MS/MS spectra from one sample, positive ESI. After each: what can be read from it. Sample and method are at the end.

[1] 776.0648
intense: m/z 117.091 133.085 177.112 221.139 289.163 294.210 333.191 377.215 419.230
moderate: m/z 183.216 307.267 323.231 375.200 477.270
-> Unknown. Observed at 11.0 min.

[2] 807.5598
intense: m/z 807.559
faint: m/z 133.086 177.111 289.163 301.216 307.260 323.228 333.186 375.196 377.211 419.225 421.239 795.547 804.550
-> No confident match or formula. Observed at 11.2 min.

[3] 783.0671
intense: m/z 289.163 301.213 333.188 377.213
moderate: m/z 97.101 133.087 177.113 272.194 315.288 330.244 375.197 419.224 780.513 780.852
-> Low-mass fragments fit 97.101 C7H13+. Observed at 11.2 min.

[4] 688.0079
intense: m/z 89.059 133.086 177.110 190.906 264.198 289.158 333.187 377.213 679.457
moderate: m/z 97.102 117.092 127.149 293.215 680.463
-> Low-mass fragments fit 133.086 C6H13O3+, 97.102 C7H13+, 89.059 C4H9O2+. Observed at 11.3 min.

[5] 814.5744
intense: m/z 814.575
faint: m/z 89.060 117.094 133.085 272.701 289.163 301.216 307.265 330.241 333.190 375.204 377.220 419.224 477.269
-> Low-mass fragments fit 89.060 C4H9O2+. Observed at 11.4 min.

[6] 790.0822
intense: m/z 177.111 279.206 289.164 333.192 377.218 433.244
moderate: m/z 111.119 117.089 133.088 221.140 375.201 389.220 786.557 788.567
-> Unknown. Observed at 11.5 min.

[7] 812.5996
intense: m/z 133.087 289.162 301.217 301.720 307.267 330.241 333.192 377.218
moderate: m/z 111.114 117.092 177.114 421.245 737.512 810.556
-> Low-mass fragments fit 133.087 C6H13O3+. Observed at 11.5 min.

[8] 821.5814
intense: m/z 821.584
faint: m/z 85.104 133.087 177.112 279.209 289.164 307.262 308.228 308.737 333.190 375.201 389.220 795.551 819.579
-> Not annotated. Observed at 11.7 min.

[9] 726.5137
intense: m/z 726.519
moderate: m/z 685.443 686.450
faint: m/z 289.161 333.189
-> Ion formula probably C39H75NaO8P+. What was isolated is the M+1 isotope of that ion. Observed at 11.7 min.

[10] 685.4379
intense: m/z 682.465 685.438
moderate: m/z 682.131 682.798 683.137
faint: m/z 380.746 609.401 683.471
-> Composition C42H63NaO4P+; not identified further. Another ion of the same compound would help confirm this. Observed at 11.8 min.

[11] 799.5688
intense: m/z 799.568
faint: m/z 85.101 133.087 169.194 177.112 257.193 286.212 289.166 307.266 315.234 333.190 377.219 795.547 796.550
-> Low-mass fragments fit 169.194 C12H25+, 85.101 C6H13+. Observed at 11.8 min.

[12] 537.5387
intense: m/z 282.280 [C18H36NO+]
moderate: m/z 281.296 [C18H37N2+] 283.284 299.307 [C18H39N2O+]
faint: m/z 284.287 300.310 537.539 [C34H69N2O2+ (precursor)]
-> [M+H]+ of C34H68N2O2; a weak lead is N-[2-(hexadecanoylamino)ethyl]hexadecanamide, CCCCCCCCCCCCCCCC(=O)NCCNC(=O)CCCCCCCCCCCCCCC or something close to it. Likely class: Fatty Acyls. Observed at 12.0 min.
Ranked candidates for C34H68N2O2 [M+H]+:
N-[2-(hexadecanoylamino)ethyl]hexadecanamide, CCCCCCCCCCCCCCCC(=O)NCCNC(=O)CCCCCCCCCCCCCCC, p=68%
none of these, p=32%

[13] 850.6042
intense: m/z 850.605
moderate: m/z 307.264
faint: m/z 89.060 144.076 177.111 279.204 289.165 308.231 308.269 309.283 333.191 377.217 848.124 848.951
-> Low-mass fragments fit 144.076 C5H10N3O2+, 89.060 C4H9O2+. Observed at 12.0 min.

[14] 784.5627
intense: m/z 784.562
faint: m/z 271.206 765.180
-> Ion formula probably C42H82NNaO8P+. What was isolated is the M+2 isotope of that ion. Observed at 12.3 min.

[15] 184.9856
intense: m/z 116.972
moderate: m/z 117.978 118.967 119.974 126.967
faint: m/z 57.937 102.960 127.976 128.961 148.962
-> Likely inorganic or metal-containing ion. Observed at 12.6 min.

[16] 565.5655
intense: m/z 282.279 [C18H36NO+] 310.312 [C20H40NO+]
moderate: m/z 281.297 283.285 299.305 [C18H39N2O+] 309.329 311.313 327.337 [C20H43N2O+] 565.566 [C36H73N2O2+ (precursor)]
faint: m/z 300.309 328.339 563.380
-> [M+H]+ of C36H72N2O2; a weak lead is N-[2-(hexadecanoylamino)ethyl]octadecanamide, CCCCCCCCCCCCCCCCCC(=O)NCCNC(=O)CCCCCCCCCCCCCCC or something close to it. Likely class: Fatty Acyls. Observed at 13.1 min.
Ranked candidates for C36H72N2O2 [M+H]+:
N-[2-(hexadecanoylamino)ethyl]octadecanamide, CCCCCCCCCCCCCCCCCC(=O)NCCNC(=O)CCCCCCCCCCCCCCC, p=64%
none of these, p=36%

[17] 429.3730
intense: m/z 165.091 [C10H13O2+]
moderate: m/z 149.096 [C10H13O+] 163.112 [C11H15O+] 177.090 191.106 [C12H15O2+] 205.122 [C13H17O2+] 429.372 [C29H49O2+ (precursor)]
faint: m/z 137.095 164.084 166.093 175.111 [C12H15O+] 187.110 219.139 233.156
-> Ion C29H49O2+, likely [M+H]+ of C29H48O2; structure open. Likely class: Prenol lipids. Observed at 13.2 min.
Ranked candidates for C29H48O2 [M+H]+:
C=C(C)CCCC(C)CCCC(C)CCCC1(C)CCc2c(C)c(O)c(C)c(C)c2O1, p=30%
C=C(C)C(CCC(C)CCCC(C)C)CCC1(C)CCc2c(C)c(O)c(C)c(C)c2O1, p=3%
none of these, p=67%

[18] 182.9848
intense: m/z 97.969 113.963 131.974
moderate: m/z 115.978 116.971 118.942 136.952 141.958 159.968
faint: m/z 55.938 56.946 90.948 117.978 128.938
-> Likely inorganic or metal-containing ion. Observed at 13.4 min.

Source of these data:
Source given for the study: food metagenome
Instrument: maXis
Study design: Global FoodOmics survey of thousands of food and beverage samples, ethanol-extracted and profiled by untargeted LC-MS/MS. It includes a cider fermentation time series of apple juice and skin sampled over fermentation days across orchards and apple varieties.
Extract: ethanol-water
Material: food
Method: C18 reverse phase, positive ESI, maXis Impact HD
Study: GFOP - Food - Plate1-26;28
Repository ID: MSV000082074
